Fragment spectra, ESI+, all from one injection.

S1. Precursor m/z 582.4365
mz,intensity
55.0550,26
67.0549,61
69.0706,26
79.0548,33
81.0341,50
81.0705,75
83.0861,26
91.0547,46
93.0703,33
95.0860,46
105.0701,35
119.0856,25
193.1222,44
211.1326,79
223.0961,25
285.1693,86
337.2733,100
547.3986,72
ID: Tentative composition C33H60NO7+. Collision energy 27.5.
Peak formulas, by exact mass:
  55.0550: C4H7+
  67.0549: C5H7+
  69.0706: C5H9+
  79.0548: C6H7+
  81.0341: C5H5O+
  81.0705: C6H9+
  83.0861: C6H11+
  91.0547: C7H7+
  93.0703: C7H9+
  95.0860: C7H11+
  105.0701: C8H9+
  119.0856: C9H11+
  193.1222: C12H17O2+
  211.1326: C12H19O3+
  223.0961: C12H15O4+
  285.1693: C15H25O5+
  337.2733: C21H37O3+
  547.3986: C33H55O6+ (loss of H2O + NH3)

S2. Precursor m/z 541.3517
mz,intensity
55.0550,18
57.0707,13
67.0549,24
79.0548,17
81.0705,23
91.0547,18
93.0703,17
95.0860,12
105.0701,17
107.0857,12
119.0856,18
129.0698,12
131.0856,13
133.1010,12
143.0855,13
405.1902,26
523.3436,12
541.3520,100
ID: Ion formula C33H49O6+; adduct and structure open. Estimated probability 0.94. Collision energy 27.5.
Peak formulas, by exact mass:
  55.0550: C4H7+
  57.0707: C4H9+
  67.0549: C5H7+
  79.0548: C6H7+
  81.0705: C6H9+
  91.0547: C7H7+
  93.0703: C7H9+
  95.0860: C7H11+
  105.0701: C8H9+
  107.0857: C8H11+
  119.0856: C9H11+
  129.0698: C10H9+
  131.0856: C10H11+
  133.1010: C10H13+
  143.0855: C11H11+
  523.3436: C33H47O5+ (loss of H2O)
  541.3520: precursor

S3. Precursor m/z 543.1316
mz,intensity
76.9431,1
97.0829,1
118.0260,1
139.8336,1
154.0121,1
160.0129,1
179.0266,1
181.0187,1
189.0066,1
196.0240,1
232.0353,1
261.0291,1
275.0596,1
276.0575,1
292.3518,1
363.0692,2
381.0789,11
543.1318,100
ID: Precursor loses C6H10O5 to 381.0789, C6H12O6 to 363.0692. Collision energy 27.5.

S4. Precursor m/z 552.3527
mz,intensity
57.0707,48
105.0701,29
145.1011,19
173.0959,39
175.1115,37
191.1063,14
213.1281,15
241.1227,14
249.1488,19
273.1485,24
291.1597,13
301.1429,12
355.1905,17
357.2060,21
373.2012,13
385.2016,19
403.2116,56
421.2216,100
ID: C30H50NO8+; most likely C30H46O8 as [M+NH4]+. No structure assigned. Estimated probability 0.78. Collision energy 27.5.
Peak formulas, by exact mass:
  57.0707: C4H9+
  105.0701: C8H9+
  145.1011: C11H13+
  173.0959: C12H13O+
  175.1115: C12H15O+
  191.1063: C12H15O2+
  213.1281: C15H17O+
  241.1227: C16H17O2+
  249.1488: C15H21O3+
  273.1485: C17H21O3+
  291.1597: C17H23O4+
  301.1429: C18H21O4+
  421.2216: C23H33O7+

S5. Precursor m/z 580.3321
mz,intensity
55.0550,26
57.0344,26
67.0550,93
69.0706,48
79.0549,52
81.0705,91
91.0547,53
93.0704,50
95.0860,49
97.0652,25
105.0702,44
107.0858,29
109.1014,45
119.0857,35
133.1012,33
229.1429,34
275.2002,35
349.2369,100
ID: Candidate ion formulas, none certain: C27H50NO12+, score 0.73. The first would be C27H46O12 as [M+NH4]+. Assuming C27H50NO12+: fragments: 275.2002 C18H27O2+, 229.1429 C12H21O4+, 133.1012 C10H13+, 119.0857 C9H11+, 109.1014 C8H13+, 107.0858 C8H11+, 105.0702 C8H9+, 97.0652 C6H9O+, 95.0860 C7H11+, 93.0704 C7H9+, 91.0547 C7H7+, 81.0705 C6H9+, 79.0549 C6H7+, 69.0706 C5H9+, 67.0550 C5H7+, 57.0344 C3H5O+, 55.0550 C4H7+. Collision energy 27.5.

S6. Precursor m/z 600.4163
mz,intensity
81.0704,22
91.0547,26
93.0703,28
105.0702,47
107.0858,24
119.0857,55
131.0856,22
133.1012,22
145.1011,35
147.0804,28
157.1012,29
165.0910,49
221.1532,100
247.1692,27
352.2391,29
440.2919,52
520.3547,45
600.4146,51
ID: Small ions: 157.1012 C12H13+, 145.1011 C11H13+, 133.1012 C10H13+, 131.0856 C10H11+, 119.0857 C9H11+, 107.0858 C8H11+, 105.0702 C8H9+, 93.0703 C7H9+, 91.0547 C7H7+, 81.0704 C6H9+. Commonly read as 91.0547 (benzyl or tropylium), though other structures fit. Candidate ion formulas, none certain: C36H59NO4P+, score 0.19. Collision energy 27.5.

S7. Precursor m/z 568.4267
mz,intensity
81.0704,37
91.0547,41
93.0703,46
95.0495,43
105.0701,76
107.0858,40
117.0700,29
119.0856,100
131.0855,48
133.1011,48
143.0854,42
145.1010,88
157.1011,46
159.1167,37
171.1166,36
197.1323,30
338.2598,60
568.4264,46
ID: Small ions: 171.1166 C13H15+, 159.1167 C12H15+, 157.1011 C12H13+, 145.1010 C11H13+, 143.0854 C11H11+, 133.1011 C10H13+, 131.0855 C10H11+, 119.0856 C9H11+, 117.0700 C9H9+, 107.0858 C8H11+, 105.0701 C8H9+, 95.0495 C6H7O+, 93.0703 C7H9+, 91.0547 C7H7+, 81.0704 C6H9+. Commonly read as 91.0547 (benzyl or tropylium), though other structures fit. Candidate ion formulas, none certain: C36H59NO2P+, score 0.13. Collision energy 27.5.

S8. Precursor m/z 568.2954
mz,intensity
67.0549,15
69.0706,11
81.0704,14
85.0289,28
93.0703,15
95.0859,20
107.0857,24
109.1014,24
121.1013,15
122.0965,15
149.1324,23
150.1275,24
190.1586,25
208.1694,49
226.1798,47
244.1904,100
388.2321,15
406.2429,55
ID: Tentatively the lipid Hex2Cer 13:1;O2 (C25H45NO13, [M+H]+). Estimated probability 0.50. Collision energy 27.5.
Peak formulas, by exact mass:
  67.0549: C5H7+
  69.0706: C5H9+
  81.0704: C6H9+
  85.0289: C4H5O2+
  93.0703: C7H9+
  95.0859: C7H11+
  107.0857: C8H11+
  109.1014: C8H13+
  121.1013: C9H13+
  122.0965: C8H12N+
  149.1324: C11H17+
  150.1275: C10H16N+
  190.1586: C13H20N+
  208.1694: C13H22NO+
  226.1798: C13H24NO2+
  244.1904: C13H26NO3+
  388.2321: C19H34NO7+
  406.2429: C19H36NO8+

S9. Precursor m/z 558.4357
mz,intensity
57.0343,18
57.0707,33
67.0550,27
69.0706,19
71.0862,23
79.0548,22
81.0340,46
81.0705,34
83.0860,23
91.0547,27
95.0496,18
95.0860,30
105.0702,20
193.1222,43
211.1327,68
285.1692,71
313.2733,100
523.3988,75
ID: Tentative composition C31H60NO7+. Collision energy 27.5.
Peak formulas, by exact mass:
  57.0343: C3H5O+
  57.0707: C4H9+
  67.0550: C5H7+
  69.0706: C5H9+
  71.0862: C5H11+
  79.0548: C6H7+
  81.0340: C5H5O+
  81.0705: C6H9+
  83.0860: C6H11+
  91.0547: C7H7+
  95.0496: C6H7O+
  95.0860: C7H11+
  105.0702: C8H9+
  193.1222: C12H17O2+
  211.1327: C12H19O3+
  285.1692: C15H25O5+
  313.2733: C19H37O3+
  523.3988: C31H55O6+ (loss of H2O + NH3)

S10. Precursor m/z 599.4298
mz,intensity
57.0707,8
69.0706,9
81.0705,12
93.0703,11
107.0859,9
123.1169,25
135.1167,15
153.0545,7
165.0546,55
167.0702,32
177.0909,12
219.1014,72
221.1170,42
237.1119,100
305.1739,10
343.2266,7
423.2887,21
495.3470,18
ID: Tentative composition C37H59O6+. Estimated probability 0.87. Collision energy 27.5.
Peak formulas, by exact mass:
  57.0707: C4H9+
  69.0706: C5H9+
  81.0705: C6H9+
  93.0703: C7H9+
  107.0859: C8H11+
  123.1169: C9H15+
  135.1167: C10H15+
  153.0545: C8H9O3+
  165.0546: C9H9O3+
  167.0702: C9H11O3+
  177.0909: C11H13O2+
  219.1014: C13H15O3+
  221.1170: C13H17O3+
  237.1119: C13H17O4+
  305.1739: C18H25O4+
  343.2266: C22H31O3+
  423.2887: C28H39O3+
  495.3470: C32H47O4+

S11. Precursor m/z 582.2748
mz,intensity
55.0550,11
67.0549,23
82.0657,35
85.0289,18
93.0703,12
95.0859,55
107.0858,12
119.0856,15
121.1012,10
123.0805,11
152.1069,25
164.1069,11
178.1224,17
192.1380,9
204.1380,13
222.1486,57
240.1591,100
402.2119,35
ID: C25H44NO14+; most likely C25H43NO14 as [M+H]+. No structure assigned. Estimated probability 0.85. Collision energy 27.5.
Peak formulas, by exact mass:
  55.0550: C4H7+
  67.0549: C5H7+
  82.0657: C5H8N+
  85.0289: C4H5O2+
  93.0703: C7H9+
  95.0859: C7H11+
  107.0858: C8H11+
  119.0856: C9H11+
  121.1012: C9H13+
  123.0805: C8H11O+
  152.1069: C9H14NO+
  164.1069: C10H14NO+
  178.1224: C11H16NO+
  192.1380: C12H18NO+
  204.1380: C13H18NO+
  222.1486: C13H20NO2+
  240.1591: C13H22NO3+
  402.2119: C19H32NO8+

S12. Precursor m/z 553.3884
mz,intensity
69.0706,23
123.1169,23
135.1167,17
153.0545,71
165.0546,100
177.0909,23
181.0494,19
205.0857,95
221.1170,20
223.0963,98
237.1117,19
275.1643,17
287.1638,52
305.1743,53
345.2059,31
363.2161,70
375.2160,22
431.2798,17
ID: C35H53O5+; most likely C35H52O5 as [M+H]+. No structure assigned. Estimated probability 0.78. Collision energy 27.5.
Peak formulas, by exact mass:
  69.0706: C5H9+
  123.1169: C9H15+
  135.1167: C10H15+
  153.0545: C8H9O3+
  165.0546: C9H9O3+
  177.0909: C11H13O2+
  181.0494: C9H9O4+
  205.0857: C12H13O3+
  221.1170: C13H17O3+
  223.0963: C12H15O4+
  237.1117: C13H17O4+
  275.1643: C17H23O3+
  287.1638: C18H23O3+
  305.1743: C18H25O4+
  345.2059: C21H29O4+
  363.2161: C21H31O5+
  375.2160: C22H31O5+
  431.2798: C26H39O5+

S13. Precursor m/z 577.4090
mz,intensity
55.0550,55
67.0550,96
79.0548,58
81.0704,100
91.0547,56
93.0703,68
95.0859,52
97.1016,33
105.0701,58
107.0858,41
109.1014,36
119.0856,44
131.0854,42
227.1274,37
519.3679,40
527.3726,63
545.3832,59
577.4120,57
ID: C34H57O7+; most likely C34H56O7 as [M+H]+. No structure assigned. Estimated probability 0.75. Collision energy 27.5.
Peak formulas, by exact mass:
  55.0550: C4H7+
  67.0550: C5H7+
  79.0548: C6H7+
  81.0704: C6H9+
  91.0547: C7H7+
  93.0703: C7H9+
  95.0859: C7H11+
  97.1016: C7H13+
  105.0701: C8H9+
  107.0858: C8H11+
  109.1014: C8H13+
  119.0856: C9H11+
  131.0854: C10H11+
  227.1274: C12H19O4+
  519.3679: C31H51O6+ (loss of C3H6O)
  527.3726: C33H51O5+ (loss of CH6O2)
  545.3832: C33H53O6+ (loss of CH4O)
  577.4120: precursor

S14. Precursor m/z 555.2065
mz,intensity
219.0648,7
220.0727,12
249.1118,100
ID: Tentative composition C26H35O13+. Estimated probability 0.60. Collision energy 27.5.
Peak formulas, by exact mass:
  219.0648: C12H11O4+
  220.0727: C12H12O4+•
  249.1118: C14H17O4+

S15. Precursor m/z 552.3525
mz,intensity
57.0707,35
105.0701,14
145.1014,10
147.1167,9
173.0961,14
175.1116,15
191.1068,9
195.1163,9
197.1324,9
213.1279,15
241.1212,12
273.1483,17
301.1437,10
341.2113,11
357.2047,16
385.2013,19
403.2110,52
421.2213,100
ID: C30H50NO8+; most likely C30H46O8 as [M+NH4]+. No structure assigned. Estimated probability 0.78. Collision energy 27.5.
Peak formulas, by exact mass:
  57.0707: C4H9+
  105.0701: C8H9+
  145.1014: C11H13+
  147.1167: C11H15+
  173.0961: C12H13O+
  175.1116: C12H15O+
  191.1068: C12H15O2+
  195.1163: C15H15+
  197.1324: C15H17+
  213.1279: C15H17O+
  273.1483: C17H21O3+
  301.1437: C18H21O4+
  421.2213: C23H33O7+

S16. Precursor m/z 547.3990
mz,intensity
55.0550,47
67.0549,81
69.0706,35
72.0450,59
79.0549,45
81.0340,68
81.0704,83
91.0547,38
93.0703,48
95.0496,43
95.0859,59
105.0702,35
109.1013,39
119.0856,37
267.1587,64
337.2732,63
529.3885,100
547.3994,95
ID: Tentative composition C33H55O6+. Estimated probability 0.85. Collision energy 27.5.
Peak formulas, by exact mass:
  55.0550: C4H7+
  67.0549: C5H7+
  69.0706: C5H9+
  79.0549: C6H7+
  81.0340: C5H5O+
  81.0704: C6H9+
  91.0547: C7H7+
  93.0703: C7H9+
  95.0496: C6H7O+
  95.0859: C7H11+
  105.0702: C8H9+
  109.1013: C8H13+
  119.0856: C9H11+
  267.1587: C15H23O4+
  337.2732: C21H37O3+
  529.3885: C33H53O5+ (loss of H2O)
  547.3994: precursor

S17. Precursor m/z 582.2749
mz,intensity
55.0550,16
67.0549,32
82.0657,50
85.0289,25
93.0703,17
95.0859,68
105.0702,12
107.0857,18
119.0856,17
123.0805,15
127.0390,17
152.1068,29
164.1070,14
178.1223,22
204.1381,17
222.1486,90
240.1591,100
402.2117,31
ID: C25H44NO14+; most likely C25H43NO14 as [M+H]+. No structure assigned. Estimated probability 0.85. Collision energy 27.5.
Peak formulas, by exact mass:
  55.0550: C4H7+
  67.0549: C5H7+
  82.0657: C5H8N+
  85.0289: C4H5O2+
  93.0703: C7H9+
  95.0859: C7H11+
  105.0702: C8H9+
  107.0857: C8H11+
  119.0856: C9H11+
  123.0805: C8H11O+
  127.0390: C6H7O3+
  152.1068: C9H14NO+
  164.1070: C10H14NO+
  178.1223: C11H16NO+
  204.1381: C13H18NO+
  222.1486: C13H20NO2+
  240.1591: C13H22NO3+
  402.2117: C19H32NO8+

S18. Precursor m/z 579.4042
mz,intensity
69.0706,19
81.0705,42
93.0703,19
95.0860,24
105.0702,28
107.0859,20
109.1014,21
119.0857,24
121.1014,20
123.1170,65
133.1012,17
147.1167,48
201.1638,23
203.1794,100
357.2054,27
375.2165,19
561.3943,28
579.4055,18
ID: C37H55O5+; most likely C37H54O5 as [M+H]+. No structure assigned. Estimated probability 0.78. Collision energy 27.5.
Peak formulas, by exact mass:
  69.0706: C5H9+
  81.0705: C6H9+
  93.0703: C7H9+
  95.0860: C7H11+
  105.0702: C8H9+
  107.0859: C8H11+
  109.1014: C8H13+
  119.0857: C9H11+
  121.1014: C9H13+
  123.1170: C9H15+
  133.1012: C10H13+
  147.1167: C11H15+
  201.1638: C15H21+
  203.1794: C15H23+
  357.2054: C22H29O4+
  375.2165: C22H31O5+
  561.3943: C37H53O4+ (loss of H2O)
  579.4055: precursor

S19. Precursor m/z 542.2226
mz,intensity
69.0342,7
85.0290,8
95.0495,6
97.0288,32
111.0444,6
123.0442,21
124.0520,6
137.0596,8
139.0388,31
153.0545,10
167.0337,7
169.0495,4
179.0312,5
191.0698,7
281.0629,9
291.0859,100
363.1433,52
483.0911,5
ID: Tentative composition C25H36NO12+. Estimated probability 0.79. Collision energy 27.5.
Peak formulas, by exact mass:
  69.0342: C4H5O+
  85.0290: C4H5O2+
  95.0495: C6H7O+
  97.0288: C5H5O2+
  111.0444: C6H7O2+
  123.0442: C7H7O2+
  137.0596: C8H9O2+
  139.0388: C7H7O3+
  153.0545: C8H9O3+
  167.0337: C8H7O4+
  169.0495: C8H9O4+
  191.0698: C11H11O3+
  291.0859: C15H15O6+
  363.1433: C19H23O7+

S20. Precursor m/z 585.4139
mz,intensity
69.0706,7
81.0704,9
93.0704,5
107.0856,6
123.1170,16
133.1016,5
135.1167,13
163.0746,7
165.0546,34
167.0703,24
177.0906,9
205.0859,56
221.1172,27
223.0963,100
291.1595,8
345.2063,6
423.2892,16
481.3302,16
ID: Tentative composition C36H57O6+. Estimated probability 0.78. Collision energy 27.5.
Peak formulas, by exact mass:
  69.0706: C5H9+
  81.0704: C6H9+
  93.0704: C7H9+
  107.0856: C8H11+
  123.1170: C9H15+
  133.1016: C10H13+
  135.1167: C10H15+
  163.0746: C10H11O2+
  165.0546: C9H9O3+
  167.0703: C9H11O3+
  177.0906: C11H13O2+
  205.0859: C12H13O3+
  221.1172: C13H17O3+
  223.0963: C12H15O4+
  291.1595: C17H23O4+
  345.2063: C21H29O4+
  423.2892: C28H39O3+
  481.3302: C31H45O4+

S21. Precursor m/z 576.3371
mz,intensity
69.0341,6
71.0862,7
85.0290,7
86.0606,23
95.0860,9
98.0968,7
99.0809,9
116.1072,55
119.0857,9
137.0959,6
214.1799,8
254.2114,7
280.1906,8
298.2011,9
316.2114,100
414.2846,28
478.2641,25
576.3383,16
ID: Tentative composition C28H50NO11+. Estimated probability 0.81. Collision energy 27.5.
Peak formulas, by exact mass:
  69.0341: C4H5O+
  71.0862: C5H11+
  85.0290: C4H5O2+
  86.0606: C4H8NO+
  95.0860: C7H11+
  98.0968: C6H12N+
  99.0809: C6H11O+
  116.1072: C6H14NO+
  119.0857: C9H11+
  137.0959: C9H13O+
  214.1799: C12H24NO2+
  254.2114: C15H28NO2+
  280.1906: C16H26NO3+
  298.2011: C16H28NO4+
  316.2114: C16H30NO5+
  414.2846: C22H40NO6+
  478.2641: C22H40NO10+ (loss of C6H10O)
  576.3383: precursor

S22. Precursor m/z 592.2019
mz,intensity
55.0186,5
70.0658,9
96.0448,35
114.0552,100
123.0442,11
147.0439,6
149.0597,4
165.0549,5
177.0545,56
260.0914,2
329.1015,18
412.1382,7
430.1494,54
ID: Tentative composition C28H34NO13+. Estimated probability 0.75. Collision energy 27.5.
Peak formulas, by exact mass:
  55.0186: C3H3O+
  70.0658: C4H8N+
  96.0448: C5H6NO+
  114.0552: C5H8NO2+
  123.0442: C7H7O2+
  147.0439: C9H7O2+
  165.0549: C9H9O3+
  177.0545: C10H9O3+
  329.1015: C18H17O6+
  412.1382: C22H22NO7+
  430.1494: C22H24NO8+

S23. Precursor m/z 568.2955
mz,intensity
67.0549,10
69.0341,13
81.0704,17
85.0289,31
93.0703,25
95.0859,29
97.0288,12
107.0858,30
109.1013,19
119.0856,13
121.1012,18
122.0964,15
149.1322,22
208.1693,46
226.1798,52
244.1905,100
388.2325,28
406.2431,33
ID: Tentatively the lipid Hex2Cer 13:1;O2 (C25H45NO13, [M+H]+). Estimated probability 0.50. Collision energy 27.5.
Peak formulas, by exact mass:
  67.0549: C5H7+
  69.0341: C4H5O+
  81.0704: C6H9+
  85.0289: C4H5O2+
  93.0703: C7H9+
  95.0859: C7H11+
  97.0288: C5H5O2+
  107.0858: C8H11+
  109.1013: C8H13+
  119.0856: C9H11+
  121.1012: C9H13+
  122.0964: C8H12N+
  149.1322: C11H17+
  208.1693: C13H22NO+
  226.1798: C13H24NO2+
  244.1905: C13H26NO3+
  388.2325: C19H34NO7+
  406.2431: C19H36NO8+

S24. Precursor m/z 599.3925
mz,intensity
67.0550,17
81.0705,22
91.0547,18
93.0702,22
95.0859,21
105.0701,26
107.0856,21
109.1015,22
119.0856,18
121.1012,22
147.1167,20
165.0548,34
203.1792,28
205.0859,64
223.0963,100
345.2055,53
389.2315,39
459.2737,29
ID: C36H55O7+; most likely C36H54O7 as [M+H]+. No structure assigned. Estimated probability 0.75. Collision energy 27.5.
Peak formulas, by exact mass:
  67.0550: C5H7+
  81.0705: C6H9+
  91.0547: C7H7+
  93.0702: C7H9+
  95.0859: C7H11+
  105.0701: C8H9+
  107.0856: C8H11+
  109.1015: C8H13+
  119.0856: C9H11+
  121.1012: C9H13+
  147.1167: C11H15+
  165.0548: C9H9O3+
  203.1792: C15H23+
  205.0859: C12H13O3+
  223.0963: C12H15O4+
  345.2055: C21H29O4+
  389.2315: C23H33O5+
  459.2737: C27H39O6+

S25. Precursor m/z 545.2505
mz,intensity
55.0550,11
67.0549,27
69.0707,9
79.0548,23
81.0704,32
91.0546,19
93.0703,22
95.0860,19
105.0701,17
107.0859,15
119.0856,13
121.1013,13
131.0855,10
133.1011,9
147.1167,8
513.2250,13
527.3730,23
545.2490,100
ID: Precursor loses CH4O to 513.2250. Small ions: 147.1167 C11H15+, 133.1011 C10H13+, 131.0855 C10H11+, 121.1013 C9H13+, 119.0856 C9H11+, 107.0859 C8H11+, 105.0701 C8H9+, 95.0860 C7H11+, 93.0703 C7H9+, 91.0546 C7H7+, 81.0704 C6H9+, 79.0548 C6H7+, 67.0549 C5H7+. Commonly read as 91.0546 (benzyl or tropylium), though other structures fit. Collision energy 27.5.

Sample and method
Species named by the depositors: Hypericum longistylum
MS platform: Q Exactive
Dataset: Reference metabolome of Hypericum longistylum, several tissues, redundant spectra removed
